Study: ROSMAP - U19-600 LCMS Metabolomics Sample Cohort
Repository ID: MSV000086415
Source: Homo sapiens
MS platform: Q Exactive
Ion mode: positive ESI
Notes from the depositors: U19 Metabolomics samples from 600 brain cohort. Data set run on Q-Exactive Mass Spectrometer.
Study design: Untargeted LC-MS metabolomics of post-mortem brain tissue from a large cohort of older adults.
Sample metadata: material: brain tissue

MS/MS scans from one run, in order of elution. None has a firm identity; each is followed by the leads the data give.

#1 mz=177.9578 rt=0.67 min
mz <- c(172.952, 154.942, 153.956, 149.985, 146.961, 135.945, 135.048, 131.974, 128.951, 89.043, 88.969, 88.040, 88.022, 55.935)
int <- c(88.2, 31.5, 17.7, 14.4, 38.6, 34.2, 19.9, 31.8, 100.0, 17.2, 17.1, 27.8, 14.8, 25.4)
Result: Likely inorganic or metal-containing ion. Estimated probability 0.80.

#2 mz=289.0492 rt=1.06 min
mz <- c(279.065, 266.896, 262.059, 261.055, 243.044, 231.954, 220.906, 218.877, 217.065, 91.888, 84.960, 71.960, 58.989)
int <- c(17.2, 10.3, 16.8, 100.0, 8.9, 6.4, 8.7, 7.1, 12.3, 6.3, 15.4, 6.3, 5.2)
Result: Ion formula probably C18H9O4+. Estimated probability 0.58.
Peaks: 217.065 = C16H9O+ loss of C2O3; 261.055 = C17H9O3+ loss of CO

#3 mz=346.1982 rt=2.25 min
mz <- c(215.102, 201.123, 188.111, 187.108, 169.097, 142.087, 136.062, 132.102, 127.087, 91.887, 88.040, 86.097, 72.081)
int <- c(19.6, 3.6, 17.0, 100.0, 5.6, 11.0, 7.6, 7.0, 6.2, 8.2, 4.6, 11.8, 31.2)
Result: Tentatively Asp-Val-Leu, CC(C)CC(NC(=O)C(NC(=O)C(N)CC(=O)O)C(C)C)C(=O)O or a related isomer (C15H27N3O6, [M+H]+). Class: Polypeptides. Estimated probability 0.51.
Peaks: 72.081 = C4H10N+; 86.097 = C5H12N+; 88.040 = C3H6NO2+; 127.087 = C6H11N2O+; 132.102 = C6H14NO2+; 136.062 = C4H10NO4+; 142.087 = C7H12NO2+; 169.097 = C8H13N2O2+; 187.108 = C8H15N2O3+; 215.102 = C9H15N2O4+
Chance of each structure for C15H27N3O6 [M+H]+: Asp-Val-Leu, CC(C)CC(NC(=O)C(NC(=O)C(N)CC(=O)O)C(C)C)C(=O)O 29%; Asp-Val-Ile, CCC(C)C(NC(=O)C(NC(=O)C(N)CC(=O)O)C(C)C)C(=O)O 12%; none of these 59%

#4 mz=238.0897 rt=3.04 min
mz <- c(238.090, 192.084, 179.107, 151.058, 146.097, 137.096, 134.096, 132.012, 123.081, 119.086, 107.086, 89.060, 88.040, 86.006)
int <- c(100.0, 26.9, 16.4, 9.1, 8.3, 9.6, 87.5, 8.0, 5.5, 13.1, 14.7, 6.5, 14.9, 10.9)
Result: Tentatively 2-(3,4-dimethylphenyl)-1,3-thiazolidine-4-carboxylic acid, Cc1ccc(C2NC(C(=O)O)CS2)cc1C or a related isomer (C12H15NO2S, [M+H]+). Class: Carboxylic acids and derivatives. Estimated probability 0.50.
Peaks: 86.006 = C3H4NS+; 88.040 = C3H6NO2+; 107.086 = C8H11+; 119.086 = C9H11+; 123.081 = C8H11O+; 132.012 = C4H6NO2S+; 134.096 = C9H12N+; 137.096 = C9H13O+; 146.097 = C10H12N+ loss of C2H4O2S; 151.058 = C9H11S+ loss of C3H5NO2; 179.107 = C11H15O2+ loss of CHNS; 192.084 = C11H14NS+ loss of CH2O2; 238.090 = C12H16NO2S+ (precursor)
Chance of each structure for C12H15NO2S [M+H]+: 2-(3,5-dimethylphenyl)-1,3-thiazolidine-4-carboxylic acid, Cc1cc(C)cc(C2NC(C(=O)O)CS2)c1 30%; 2-(3,4-dimethylphenyl)-1,3-thiazolidine-4-carboxylic acid, Cc1ccc(C2NC(C(=O)O)CS2)cc1C 27%; 2-(2,5-dimethylphenyl)-1,3-thiazolidine-4-carboxylic acid, Cc1ccc(C)c(C2NC(C(=O)O)CS2)c1 3%; none of these 40%

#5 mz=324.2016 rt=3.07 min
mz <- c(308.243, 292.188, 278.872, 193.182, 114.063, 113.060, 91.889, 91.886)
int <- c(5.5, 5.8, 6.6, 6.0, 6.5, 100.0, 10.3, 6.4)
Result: By mass alone: 113.060 C6H9O2+. Candidate ion formulas, none certain: C14H30NO7+ (36% of fragment height). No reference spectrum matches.

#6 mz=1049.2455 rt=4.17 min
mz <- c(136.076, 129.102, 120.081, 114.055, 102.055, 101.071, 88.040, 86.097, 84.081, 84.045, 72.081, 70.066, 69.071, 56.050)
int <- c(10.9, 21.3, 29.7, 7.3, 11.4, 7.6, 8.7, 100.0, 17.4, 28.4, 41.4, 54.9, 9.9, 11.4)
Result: By mass alone: 136.076 C8H10NO+, 129.102 C6H13N2O+, 120.081 C8H10N+, 114.055 C5H8NO2+, 102.055 C4H8NO2+, 101.071 C4H9N2O+, 88.040 C3H6NO2+, 86.097 C5H12N+, 84.081 C5H10N+, 84.045 C4H6NO+. No formula scored well. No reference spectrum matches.

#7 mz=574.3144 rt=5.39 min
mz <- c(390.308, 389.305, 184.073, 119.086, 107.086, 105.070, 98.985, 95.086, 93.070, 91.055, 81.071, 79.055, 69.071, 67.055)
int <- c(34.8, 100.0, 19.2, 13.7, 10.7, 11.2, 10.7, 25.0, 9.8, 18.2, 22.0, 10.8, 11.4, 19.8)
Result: The ion is C28H49NO9P+. Class: Glycerophospholipids. Estimated probability 0.99.
Peaks: 67.055 = C5H7+; 69.071 = C5H9+; 79.055 = C6H7+; 81.071 = C6H9+; 91.055 = C7H7+; 93.070 = C7H9+; 95.086 = C7H11+; 98.985 = H4O4P+; 105.070 = C8H9+; 107.086 = C8H11+; 119.086 = C9H11+; 184.073 = C5H15NO4P+

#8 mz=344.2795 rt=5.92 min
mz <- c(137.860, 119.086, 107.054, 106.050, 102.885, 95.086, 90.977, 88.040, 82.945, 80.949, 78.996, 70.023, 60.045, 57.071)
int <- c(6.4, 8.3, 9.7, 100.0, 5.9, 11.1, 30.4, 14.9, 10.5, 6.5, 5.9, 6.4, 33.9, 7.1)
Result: The ion is C19H38NO4+. Class: Carboxylic acids and derivatives. A better scan would help confirm this. Estimated probability 0.97.
Peaks: 57.071 = C4H9+; 60.045 = C2H6NO+; 88.040 = C3H6NO2+; 95.086 = C7H11+; 106.050 = C3H8NO3+; 119.086 = C9H11+
